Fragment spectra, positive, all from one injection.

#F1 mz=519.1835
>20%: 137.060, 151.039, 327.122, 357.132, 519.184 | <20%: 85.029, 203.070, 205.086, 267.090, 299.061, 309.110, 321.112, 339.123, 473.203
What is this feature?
Tentatively 8-Hydroxypinoresinol 4'-glucoside, COc1cc(C2OCC3C(c4ccc(OC5OC(CO)C(O)C(O)C5O)c(OC)c4)OCC23O)ccc1O or a related isomer (C26H32O12, [M+H-H2O]+). Retention time: 4.3 min.
Fragment ions: 85.029 C4H5O2+ | 137.060 C8H9O2+ | 151.039 C8H7O3+ | 203.070 C12H11O3+ | 205.086 C12H13O3+ | 299.061 C9H15O11+ | 321.112 C20H17O4+ | 327.122 C19H19O5+ | 339.123 C20H19O5+ | 357.132 C20H21O6+ | 519.184 C26H31O11+ precursor
Ranked candidates for C26H32O12 [M+H-H2O]+: 1-Hydroxypinoresinol 1-O-glucoside, COc1cc(C2OCC3(OC4OC(CO)C(O)C(O)C4O)C(c4ccc(O)c(OC)c4)OCC23)ccc1O (9%) | 8-Hydroxypinoresinol 4'-glucoside, COc1cc(C2OCC3C(c4ccc(OC5OC(CO)C(O)C(O)C5O)c(OC)c4)OCC23O)ccc1O (8%) | none of these (83%)

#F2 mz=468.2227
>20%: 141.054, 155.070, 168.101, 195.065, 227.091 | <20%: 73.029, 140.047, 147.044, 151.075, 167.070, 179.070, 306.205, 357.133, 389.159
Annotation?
Candidate ion formulas, none certain: C23H34NO9+, score 0.81. If right, neutral C23H30O9, [M+NH4]+. Assuming C23H34NO9+: assigned ions: 389.159 C21H25O7+, 357.133 C20H21O6+, 227.091 C11H15O5+, 195.065 C10H11O4+, 179.070 C10H11O3+, 168.101 C9H14NO2+, 167.070 C9H11O3+, 155.070 C8H11O3+, 151.075 C9H11O2+, 147.044 C9H7O2+, 141.054 C7H9O3+, 73.029 C3H5O2+. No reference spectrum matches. Retention time: 1.9 min.

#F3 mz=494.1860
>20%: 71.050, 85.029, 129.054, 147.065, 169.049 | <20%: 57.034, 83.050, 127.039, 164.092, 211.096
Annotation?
Tentatively COc1cc(C(=O)O)ccc1OC1OC(CO)C(O)C(O)C1OC1OC(C)C(O)C(O)C1O or a related isomer (C20H28O13, [M+NH4]+). Class: Tannins. Retention time: 4.0 min.
Fragment ions: 57.034 C3H5O+ | 71.050 C4H7O+ | 83.050 C5H7O+ | 85.029 C4H5O2+ | 127.039 C6H7O3+ | 129.054 C6H9O3+ | 147.065 C6H11O4+ | 164.092 C6H14NO4+ | 169.049 C8H9O4+ | 211.096 C11H15O4+

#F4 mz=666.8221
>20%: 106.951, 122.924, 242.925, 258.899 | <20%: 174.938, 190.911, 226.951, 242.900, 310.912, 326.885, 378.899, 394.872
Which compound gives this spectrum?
Likely inorganic or metal-containing ion. Retention time: 1.8 min.

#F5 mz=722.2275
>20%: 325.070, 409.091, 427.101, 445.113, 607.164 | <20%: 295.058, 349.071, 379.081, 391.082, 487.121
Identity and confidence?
Formula: undetermined. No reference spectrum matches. Retention time: 4.1 min.

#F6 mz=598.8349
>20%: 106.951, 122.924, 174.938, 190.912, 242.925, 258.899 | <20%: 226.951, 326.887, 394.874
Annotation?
Likely inorganic or metal-containing ion. Retention time: 1.8 min.

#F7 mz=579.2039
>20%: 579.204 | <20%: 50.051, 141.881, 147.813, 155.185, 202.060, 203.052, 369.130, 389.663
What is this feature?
Tentative composition C26H36NaO13+. Retention time: 3.3 min.
Fragment ions: 202.060 C10H11NaO3+• | 203.052 C6H12NaO6+ | 369.130 C19H22NaO6+ | 579.204 C26H36NaO13+ precursor

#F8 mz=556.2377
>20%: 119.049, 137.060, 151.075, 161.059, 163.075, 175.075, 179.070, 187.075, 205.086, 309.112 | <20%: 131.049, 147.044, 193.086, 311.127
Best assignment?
Tentatively COc1cc(C(OC2OC(CO)C(O)C(O)C2O)C(CO)Oc2ccc(C=CCO)cc2OC)ccc1O or a related isomer (C26H34O12, [M+NH4]+). Retention time: 4.1 min.
Fragment ions: 119.049 C8H7O+ | 131.049 C9H7O+ | 137.060 C8H9O2+ | 147.044 C9H7O2+ | 151.075 C9H11O2+ | 161.059 C10H9O2+ | 163.075 C10H11O2+ | 175.075 C11H11O2+ | 179.070 C10H11O3+ | 187.075 C12H11O2+ | 193.086 C11H13O3+ | 205.086 C12H13O3+
Ranked candidates for C26H34O12 [M+NH4]+: Citrusin A, COc1cc(C=CCO)ccc1OC(CO)C(O)c1ccc(OC2OC(CO)C(O)C(O)C2O)c(OC)c1 (30%) | COc1ccc(C(OC2OC(CO)C(O)C(O)C2O)C(CO)Oc2ccc(C=CCO)cc2OC)cc1O (13%) | COc1cc(C(OC2OC(CO)C(O)C(O)C2O)C(CO)Oc2ccc(C=CCO)cc2OC)ccc1O (11%) | COc1cc(C(O)C(CO)Oc2ccc(C=CCOC3OC(CO)C(O)C(O)C3O)cc2OC)ccc1O (7%) | COc1cc(C(O)C(COC2OC(CO)C(O)C(O)C2O)Oc2ccc(C=CCO)cc2OC)ccc1O (7%) | none of these (32%)

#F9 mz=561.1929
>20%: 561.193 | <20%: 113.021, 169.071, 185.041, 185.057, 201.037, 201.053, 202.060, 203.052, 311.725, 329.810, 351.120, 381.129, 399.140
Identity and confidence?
Tentatively COc1cc(C(OC2OC(CO)C(O)C(O)C2O)C(CO)Oc2ccc(C=CCO)cc2OC)ccc1O or a related isomer (C26H34O12, [M+Na]+). Retention time: 4.2 min.
Fragment ions: 113.021 C3H6NaO3+ | 169.071 C5H13O6+ | 185.041 C6H10NaO5+ | 185.057 C10H10NaO2+ | 201.037 C6H10NaO6+ | 201.053 C10H10NaO3+ | 202.060 C10H11NaO3+• | 203.052 C6H12NaO6+ | 351.120 C19H20NaO5+ | 399.140 C20H24NaO7+ | 561.193 C26H34NaO12+ precursor
Ranked candidates for C26H34O12 [M+Na]+: COc1cc(C(OC2OC(CO)C(O)C(O)C2O)C(CO)Oc2ccc(C=CCO)cc2OC)ccc1O (23%) | COc1ccc(C(OC2OC(CO)C(O)C(O)C2O)C(CO)Oc2ccc(C=CCO)cc2OC)cc1O (10%) | Citrusin A, COc1cc(C=CCO)ccc1OC(CO)C(O)c1ccc(OC2OC(CO)C(O)C(O)C2O)c(OC)c1 (6%) | COc1cc(C(O)C(COC2OC(CO)C(O)C(O)C2O)Oc2ccc(C=CCO)cc2OC)ccc1O (5%) | none of these (56%)

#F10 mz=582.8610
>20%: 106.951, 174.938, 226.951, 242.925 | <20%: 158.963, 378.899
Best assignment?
Likely inorganic or metal-containing ion. Retention time: 1.8 min.

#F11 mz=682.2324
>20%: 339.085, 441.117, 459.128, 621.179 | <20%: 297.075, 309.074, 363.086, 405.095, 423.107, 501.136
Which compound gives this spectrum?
Tentative composition C31H40NO16+. A better scan would help confirm this. Retention time: 3.9 min.
Fragment ions: 297.075 C17H13O5+ | 339.085 C19H15O6+ | 363.086 C21H15O6+ | 441.117 C23H21O9+ | 459.128 C23H23O10+ | 621.179 C29H33O15+ (loss of C2H7NO)

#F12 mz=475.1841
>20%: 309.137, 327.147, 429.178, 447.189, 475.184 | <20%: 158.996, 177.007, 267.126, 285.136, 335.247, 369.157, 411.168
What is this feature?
Tentative composition C25H28N2NaO6+. This ion alone may not settle the call. Retention time: 3.8 min.
Fragment ions: 285.136 C18H18N2Na+ | 309.137 C20H18N2Na+ | 327.147 C20H20N2NaO+ | 369.157 C22H22N2NaO2+ | 411.168 C24H24N2NaO3+ (loss of CH2O2 + H2O) | 429.178 C24H26N2NaO4+ (loss of CH2O2) | 447.189 C24H28N2NaO5+ (loss of CO) | 475.184 C25H28N2NaO6+ precursor

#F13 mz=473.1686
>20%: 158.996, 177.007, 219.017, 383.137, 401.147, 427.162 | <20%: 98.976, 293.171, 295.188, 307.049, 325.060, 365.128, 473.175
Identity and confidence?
Precursor loses CH2O2 to 427.162. Candidate ion formulas, none certain: C20H30N2O9P+, score 0.24. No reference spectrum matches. Retention time: 3.6 min.

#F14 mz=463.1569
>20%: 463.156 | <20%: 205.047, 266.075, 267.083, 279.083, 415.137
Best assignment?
Tentatively COc1cc(C(O)C(CO)Oc2c(OC)cc(C(O)C(O)CO)cc2OC)ccc1O (C21H28O10, [M+Na]+). Retention time: 3.5 min.
Fragment ions: 205.047 C9H10NaO4+ | 266.075 C11H15NaO6+• | 267.083 C11H16NaO6+ | 279.083 C12H16NaO6+ | 415.137 C20H24NaO8+ (loss of CH4O2) | 463.156 C21H28NaO10+ precursor
Ranked candidates for C21H28O10 [M+Na]+: COc1cc(C(O)C(CO)Oc2c(OC)cc(C(O)C(O)CO)cc2OC)ccc1O (60%) | none of these (40%)

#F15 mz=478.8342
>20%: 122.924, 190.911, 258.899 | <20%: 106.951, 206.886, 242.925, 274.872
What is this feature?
Likely inorganic or metal-containing ion. Retention time: 1.8 min.

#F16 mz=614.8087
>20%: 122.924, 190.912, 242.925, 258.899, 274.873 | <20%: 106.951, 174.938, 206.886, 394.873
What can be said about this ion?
Likely inorganic or metal-containing ion. Retention time: 1.8 min.

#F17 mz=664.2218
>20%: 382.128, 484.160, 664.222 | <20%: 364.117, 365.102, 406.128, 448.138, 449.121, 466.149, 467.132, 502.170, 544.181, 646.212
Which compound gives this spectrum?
Precursor loses C6H10O5 to 502.170, C6H12O6 to 484.160. Candidate ion formulas, none certain: C31H38NO15+, score 0.68. Assuming C31H38NO15+: assigned ions: 646.212 C31H36NO14+, 544.181 C27H30NO11+, 502.170 C25H28NO10+, 484.160 C25H26NO9+, 467.132 C25H23O9+, 466.149 C25H24NO8+, 406.128 C23H20NO6+, 382.128 C21H20NO6+, 365.102 C21H17O6+, 364.117 C21H18NO5+. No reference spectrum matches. Retention time: 4.1 min.

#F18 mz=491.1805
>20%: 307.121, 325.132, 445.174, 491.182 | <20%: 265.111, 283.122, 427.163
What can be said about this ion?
Candidate ion formulas, none certain: C19H31N4O9S+, score 0.18. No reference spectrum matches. Retention time: 3.4 min.

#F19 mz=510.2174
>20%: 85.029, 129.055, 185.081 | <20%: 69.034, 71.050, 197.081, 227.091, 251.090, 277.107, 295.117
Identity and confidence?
Tentatively COc1cc(OC2OC(CO)C(O)C(O)C2OC2OC(C)C(O)C(O)C2O)cc(OC)c1OC or a related isomer (C21H32O13, [M+NH4]+). Retention time: 3.7 min.
Fragment ions: 69.034 C4H5O+ | 71.050 C4H7O+ | 85.029 C4H5O2+ | 129.055 C6H9O3+ | 185.081 C9H13O4+ | 197.081 C10H13O4+ | 227.091 C11H15O5+ | 251.090 C13H15O5+ | 277.107 C15H17O5+

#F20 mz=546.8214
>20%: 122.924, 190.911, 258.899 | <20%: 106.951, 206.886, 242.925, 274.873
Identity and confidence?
Likely inorganic or metal-containing ion. Retention time: 1.8 min.

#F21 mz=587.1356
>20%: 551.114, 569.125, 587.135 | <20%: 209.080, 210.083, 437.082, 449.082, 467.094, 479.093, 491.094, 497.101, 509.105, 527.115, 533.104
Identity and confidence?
Tentatively Schaftoside, O=c1cc(-c2ccc(O)cc2)oc2c(C3OCC(O)C(O)C3O)c(O)c(C3OC(CO)C(O)C(O)C3O)c(O)c12 (C26H28O14, [M+Na]+). Class: Flavonoids. Retention time: 4.0 min.
Fragment ions: 209.080 C9H14NaO4+ | 467.094 C22H20NaO10+ | 479.093 C23H20NaO10+ | 509.105 C24H22NaO11+ (loss of C2H6O3) | 527.115 C24H24NaO12+ (loss of C2H4O2) | 569.125 C26H26NaO13+ (loss of H2O) | 587.135 C26H28NaO14+ precursor
Ranked candidates for C26H28O14 [M+Na]+: Schaftoside, O=c1cc(-c2ccc(O)cc2)oc2c(C3OCC(O)C(O)C3O)c(O)c(C3OC(CO)C(O)C(O)C3O)c(O)c12 (61%) | Isoschaftoside, O=c1cc(-c2ccc(O)cc2)oc2c(C3OC(CO)C(O)C(O)C3O)c(O)c(C3OCC(O)C(O)C3O)c(O)c12 (11%) | COc1ccc(-c2cc(=O)c3c(O)c(C4OCC(O)C(O)C4O)c(O)c(C4OCC(O)C(O)C4O)c3o2)cc1O (3%) | none of these (25%)

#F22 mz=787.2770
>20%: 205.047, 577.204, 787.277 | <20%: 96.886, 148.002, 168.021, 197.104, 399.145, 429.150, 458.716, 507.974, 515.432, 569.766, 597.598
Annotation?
Likely formula C37H48O17 ([M+Na]+, ion C37H48NaO17+). A better scan would help confirm this. Retention time: 4.3 min.
Fragment ions: 205.047 C9H10NaO4+ | 399.145 C22H23O7+ | 507.974 C17H9NaO17+• | 577.204 C30H34NaO10+ | 787.277 C37H48NaO17+ precursor

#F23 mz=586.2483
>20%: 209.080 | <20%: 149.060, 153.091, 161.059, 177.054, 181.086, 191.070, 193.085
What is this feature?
Tentatively Citrusin B, COc1cc(C(O)C(CO)Oc2c(OC)cc(C=CCO)cc2OC)ccc1OC1OC(CO)C(O)C(O)C1O or a related isomer (C27H36O13, [M+NH4]+). Retention time: 4.1 min.
Fragment ions: 149.060 C9H9O2+ | 153.091 C9H13O2+ | 161.059 C10H9O2+ | 177.054 C10H9O3+ | 181.086 C10H13O3+ | 191.070 C11H11O3+ | 193.085 C11H13O3+ | 209.080 C11H13O4+
Ranked candidates for C27H36O13 [M+NH4]+: Citrusin B, COc1cc(C(O)C(CO)Oc2c(OC)cc(C=CCO)cc2OC)ccc1OC1OC(CO)C(O)C(O)C1O (30%) | Guaiacylglycerol beta-sinapyl ether 7-O-glucoside, COc1cc(C(OC2OC(CO)C(O)C(O)C2O)C(CO)Oc2c(OC)cc(C=CCO)cc2OC)ccc1O (11%) | COc1cc(C(O)C(CO)Oc2c(OC)cc(C=CCOC3OC(CO)C(O)C(O)C3O)cc2OC)ccc1O (3%) | none of these (56%)

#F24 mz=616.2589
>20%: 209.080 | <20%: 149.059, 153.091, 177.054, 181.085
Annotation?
Tentatively COc1cc(C=CCO)cc(OC)c1OC(CO)C(O)c1cc(OC)c(OC2OC(CO)C(O)C(O)C2O)c(OC)c1 or a related isomer (C28H38O14, [M+NH4]+). Class: Lignan glycosides. Retention time: 4.4 min.
Fragment ions: 149.059 C9H9O2+ | 153.091 C9H13O2+ | 177.054 C10H9O3+ | 181.085 C10H13O3+ | 209.080 C11H13O4+
Ranked candidates for C28H38O14 [M+NH4]+: COc1cc(C=CCO)cc(OC)c1OC(CO)C(O)c1cc(OC)c(OC2OC(CO)C(O)C(O)C2O)c(OC)c1 (11%) | COc1cc(C(O)C(COC2OC(CO)C(O)C(O)C2O)Oc2c(OC)cc(C=CCO)cc2OC)cc(OC)c1O (9%) | COc1cc(C(O)C(CO)Oc2c(OC)cc(C=CCOC3OC(CO)C(O)C(O)C3O)cc2OC)cc(OC)c1O (4%) | COc1cc(C(O)C(COC2C(O)OC(CO)C(O)C2O)Oc2c(OC)cc(C=CCO)cc2OC)cc(OC)c1O (3%) | none of these (73%)

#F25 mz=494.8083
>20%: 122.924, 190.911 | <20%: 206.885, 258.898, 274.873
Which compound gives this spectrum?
Likely inorganic or metal-containing ion. Retention time: 1.8 min.

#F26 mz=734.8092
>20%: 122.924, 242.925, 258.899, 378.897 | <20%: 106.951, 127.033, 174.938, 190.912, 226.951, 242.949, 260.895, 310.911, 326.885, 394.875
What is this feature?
Reads as salt cluster ion (C10O10F15Na4K2+). Retention time: 1.8 min.

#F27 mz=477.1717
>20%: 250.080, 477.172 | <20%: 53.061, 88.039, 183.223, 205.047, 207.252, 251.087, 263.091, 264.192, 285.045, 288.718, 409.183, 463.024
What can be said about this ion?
Tentative composition C22H30NaO10+. A better scan would help confirm this. Retention time: 4.0 min.
Fragment ions: 205.047 C9H10NaO4+ | 250.080 C11H15NaO5+• | 251.087 C20H11+ | 263.091 C14H15O5+ | 477.172 C22H30NaO10+ precursor

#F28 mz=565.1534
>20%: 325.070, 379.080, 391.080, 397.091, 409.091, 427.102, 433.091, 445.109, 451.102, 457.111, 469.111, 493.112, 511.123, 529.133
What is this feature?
Composition C26H29O14+; not identified further. Class: Flavonoids. Retention time: 4.1 min.
Fragment ions: 325.070 C18H13O6+ | 397.091 C21H17O8+ | 427.102 C22H19O9+ | 433.091 C24H17O8+ | 451.102 C24H19O9+ | 469.111 C24H21O10+ (loss of C2H8O4) | 493.112 C26H21O10+ (loss of H8O4) | 511.123 C26H23O11+ (loss of 3 H2O) | 529.133 C26H25O12+ (loss of 2 H2O)

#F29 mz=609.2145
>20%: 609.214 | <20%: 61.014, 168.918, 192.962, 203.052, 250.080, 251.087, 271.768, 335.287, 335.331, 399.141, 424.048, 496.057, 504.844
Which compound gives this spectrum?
Tentative composition C27H38NaO14+. Retention time: 3.4 min.

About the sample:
Organism: Celtis occidentalis
Mass spectrometer: Orbitrap Fusion
Setting: botanical garden, adult live plants
Material: leaf
Dataset: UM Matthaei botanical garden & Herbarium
Tags: Plant peptides
